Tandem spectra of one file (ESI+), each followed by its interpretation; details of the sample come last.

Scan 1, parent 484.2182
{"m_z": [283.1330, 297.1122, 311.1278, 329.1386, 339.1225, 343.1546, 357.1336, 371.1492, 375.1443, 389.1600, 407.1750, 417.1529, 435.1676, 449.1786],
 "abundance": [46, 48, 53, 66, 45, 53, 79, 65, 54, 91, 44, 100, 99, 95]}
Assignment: Ion formula C23H34NO10+; adduct and structure open. It comes off at 413 s.

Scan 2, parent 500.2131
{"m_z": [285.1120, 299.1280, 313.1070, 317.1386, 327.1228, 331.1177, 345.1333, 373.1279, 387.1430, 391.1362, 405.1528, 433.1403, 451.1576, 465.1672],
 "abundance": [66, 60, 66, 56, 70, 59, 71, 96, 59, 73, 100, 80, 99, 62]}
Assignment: Ion formula C23H34NO11+; adduct and structure open. This scan alone may not settle the call. It comes off at 415 s.

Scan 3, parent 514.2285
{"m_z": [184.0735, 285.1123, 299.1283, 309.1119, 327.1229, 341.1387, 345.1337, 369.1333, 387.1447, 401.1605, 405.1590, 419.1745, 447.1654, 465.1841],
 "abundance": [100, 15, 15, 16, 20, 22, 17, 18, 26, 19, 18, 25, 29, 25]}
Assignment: Unassigned. It comes off at 417 s.

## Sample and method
Source given for the study: Ocean Environmental Samples
Acquired on: Q Exactive
Study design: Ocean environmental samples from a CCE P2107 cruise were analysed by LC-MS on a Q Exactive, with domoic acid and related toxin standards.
Sample: method: Q Exactive; setting: ocean, CCE P2107 cruise
Title: 220420 CCEP2107JA EnvMetabOrbi
Accession: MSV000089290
